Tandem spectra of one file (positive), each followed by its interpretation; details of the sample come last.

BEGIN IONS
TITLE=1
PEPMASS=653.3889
169.1343 25 C9H17N2O+
197.1289 18 C10H17N2O2+
211.1446 12 C11H19N2O2+
213.1604 17 C11H21N2O2+
244.1294 15 C10H18N3O4+
245.1142 100
310.2129 19 C16H28N3O3+
330.2022 11
427.2564 61
428.2592 14
END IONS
[M+H]+ of C31H52N6O9; a weak lead is CC(C)CC(NC(=O)C(N)C(C)C)C(=O)N1CCCC1C(=O)NC(C(=O)N1CCCC1C(=O)NC(CCC(=O)O)C(=O)O)C(C)C or something close to it. Estimated probability 0.50. RT = 191 s.
Candidates for C31H52N6O9 [M+H]+, with the chance of each: CC(C)CC(NC(=O)C(N)C(C)C)C(=O)N1CCCC1C(=O)NC(C(=O)N1CCCC1C(=O)NC(CCC(=O)O)C(=O)O)C(C)C, p=0.33 | something else, p=0.67

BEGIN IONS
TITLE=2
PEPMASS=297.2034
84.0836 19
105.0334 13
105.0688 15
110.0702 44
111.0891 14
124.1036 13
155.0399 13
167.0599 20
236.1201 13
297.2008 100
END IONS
Unassigned. RT = 269 s

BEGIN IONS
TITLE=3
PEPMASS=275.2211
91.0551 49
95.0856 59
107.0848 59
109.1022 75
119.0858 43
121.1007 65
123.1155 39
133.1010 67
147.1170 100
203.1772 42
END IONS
No annotation. RT = 270 s

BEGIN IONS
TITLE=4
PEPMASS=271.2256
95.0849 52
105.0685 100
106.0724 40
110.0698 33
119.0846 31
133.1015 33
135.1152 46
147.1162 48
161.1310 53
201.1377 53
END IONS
Unknown. RT = 283 s

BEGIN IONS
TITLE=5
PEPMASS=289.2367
95.0860 100 C7H11+ (C9H22O4 lost)
107.0866 62 C8H11+ (C8H22O4 lost)
119.0846 90 C9H11+ (C7H22O4 lost)
121.1018 53 C9H13+ (C7H20O4 lost)
123.0794 44 C8H11O+ (C8H22O3 lost)
133.1008 100 C10H13+ (C6H20O4 lost)
137.1314 45 C10H17+ (C6H16O4 lost)
147.1163 59 C11H15+ (C5H18O4 lost)
161.1313 91
217.1941 57 C16H25+ (H8O4 lost)
END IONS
Ion C16H33O4+, likely [M+H]+ of C16H32O4; structure open. A better scan would help confirm this. Estimated probability 0.75. RT = 293 s.
Candidates for C16H32O4 [M+H]+, with the chance of each: 9,16-dihydroxy-palmitic acid, O=C(O)CCCCCCCC(O)CCCCCCCO, p=0.04 | 10,16-dihydroxyhexadecanoic acid, O=C(O)CCCCCCCCC(O)CCCCCCO, p=0.04 | 8,16-dihydroxyhexadecanoic acid, O=C(O)CCCCCCC(O)CCCCCCCCO, p=0.03 | something else, p=0.89

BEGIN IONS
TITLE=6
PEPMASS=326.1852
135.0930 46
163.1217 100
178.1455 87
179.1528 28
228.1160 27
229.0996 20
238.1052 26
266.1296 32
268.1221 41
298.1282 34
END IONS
Ranked ion formulas (unconfirmed): C19H24N3O2+ (66% of fragment height). If right, neutral C19H23N3O2, [M+H]+. Under C19H24N3O2+: fragments: 266.1296 C16H16N3O+, 228.1160 C13H14N3O+, 179.1528 C11H19N2+, 163.1217 C10H15N2+, 135.0930 C8H11N2+. RT = 312 s

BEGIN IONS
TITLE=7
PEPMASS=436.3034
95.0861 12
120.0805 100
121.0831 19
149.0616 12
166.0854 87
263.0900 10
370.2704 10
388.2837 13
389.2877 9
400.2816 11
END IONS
Precursor loses 2 H2O to 400.2816. By mass alone: 95.0861 C7H11+. RT = 321 s

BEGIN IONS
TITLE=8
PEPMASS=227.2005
91.0545 67 C7H7+ (C7H20O2 lost)
93.0695 87 C7H9+ (C7H18O2 lost)
95.0856 84 C7H11+ (C7H16O2 lost)
97.0653 37 C6H9O+ (C8H18O lost)
101.0589 30 C5H9O2+ (C9H18 lost)
107.0857 77 C8H11+ (C6H16O2 lost)
109.1014 47 C8H13+ (C6H14O2 lost)
121.1008 71 C9H13+ (C5H14O2 lost)
135.1155 100
149.1327 37 C11H17+ (C3H10O2 lost)
END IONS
Ion formula C14H27O2+; adduct and structure open. Estimated probability 1.00. RT = 332 s

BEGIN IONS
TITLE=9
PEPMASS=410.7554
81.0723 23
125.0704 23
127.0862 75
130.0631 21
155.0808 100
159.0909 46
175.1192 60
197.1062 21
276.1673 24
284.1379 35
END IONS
Not annotated. RT = 339 s

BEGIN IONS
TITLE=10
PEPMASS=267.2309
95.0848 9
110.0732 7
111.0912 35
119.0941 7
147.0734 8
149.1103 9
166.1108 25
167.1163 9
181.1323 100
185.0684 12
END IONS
No annotation. RT = 339 s

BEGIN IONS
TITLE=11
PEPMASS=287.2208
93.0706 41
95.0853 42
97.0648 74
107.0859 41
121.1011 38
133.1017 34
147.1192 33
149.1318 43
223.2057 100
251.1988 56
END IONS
Precursor loses 2 H2O to 251.1988, CH2O2 + H2O to 223.2057. Ranked ion formulas (unconfirmed): C16H31O4+ (76% of fragment height). If right, neutral C16H30O4, [M+H]+. Under C16H31O4+: peaks explained: 251.1988 C16H27O2+, 223.2057 C15H27O+, 149.1318 C11H17+, 133.1017 C10H13+, 121.1011 C9H13+, 107.0859 C8H11+, 97.0648 C6H9O+, 95.0853 C7H11+, 93.0706 C7H9+. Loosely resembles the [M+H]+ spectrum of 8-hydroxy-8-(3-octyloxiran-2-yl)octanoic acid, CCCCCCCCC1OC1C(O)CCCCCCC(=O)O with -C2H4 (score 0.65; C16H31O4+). RT = 342 s

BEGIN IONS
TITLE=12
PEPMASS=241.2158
93.0700 69 C7H9+ (C8H20O2 lost)
95.0850 63 C7H11+ (C8H18O2 lost)
107.0854 60 C8H11+ (C7H18O2 lost)
109.1012 47 C8H13+ (C7H16O2 lost)
111.0800 61 C7H11O+ (C8H18O lost)
121.1017 100 C9H13+ (C6H16O2 lost)
123.1180 39 C9H15+ (C6H14O2 lost)
125.0947 49 C8H13O+ (C7H16O lost)
135.1156 43
149.1342 48
END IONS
Ion C15H29O2+, likely [M+H]+ of C15H28O2; structure open. Estimated probability 0.81. RT = 355 s

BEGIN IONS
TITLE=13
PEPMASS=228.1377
104.0506 18 C7H6N+ (C8H12O lost)
108.0835 14
130.0663 32 C9H8N+ (C6H10O lost)
132.0446 100 C8H6NO+ (C7H12 lost)
133.0455 13
143.0730 18
144.0471 16
144.0790 24 C10H10N+ (C5H8O lost)
168.0771 15
170.0611 16 C11H8NO+ (C4H10 lost)
END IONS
Ion formula probably C15H18NO+. Estimated probability 0.60. RT = 357 s

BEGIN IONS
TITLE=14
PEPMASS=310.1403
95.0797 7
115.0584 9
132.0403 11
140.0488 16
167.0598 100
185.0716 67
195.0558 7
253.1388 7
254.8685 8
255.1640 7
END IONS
Ranked ion formulas (unconfirmed): C14H20N3O5+ (64% of fragment height). RT = 358 s

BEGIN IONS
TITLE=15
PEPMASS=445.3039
95.0868 8 C7H11+
130.0653 13 C9H8N+
146.0583 7
159.0911 24 C10H11N2+
160.0718 9
188.0695 100 C11H10NO2+
189.0750 11
204.0235 7
205.0956 9 C11H13N2O2+
233.1286 9 C13H17N2O2+
END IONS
Ion formula probably C26H41N2O4+. Estimated probability 0.63. RT = 367 s.
Candidates for C26H40N2O4 [M+H]+, with the chance of each: CCCCCCCCCCCCC(O)CC(=O)NC(Cc1c[nH]c2ccccc12)C(=O)O (in silico), p=0.13 | something else, p=0.87

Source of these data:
Source given for the study: environmental samples
Acquired on: maXis
Preparation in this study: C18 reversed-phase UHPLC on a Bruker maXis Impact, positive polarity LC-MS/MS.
Setting: cave
Material: bacterial isolate
Dataset: Cave Bacteria Metabolic Profiling
Keywords: Cave Bacteria
MassIVE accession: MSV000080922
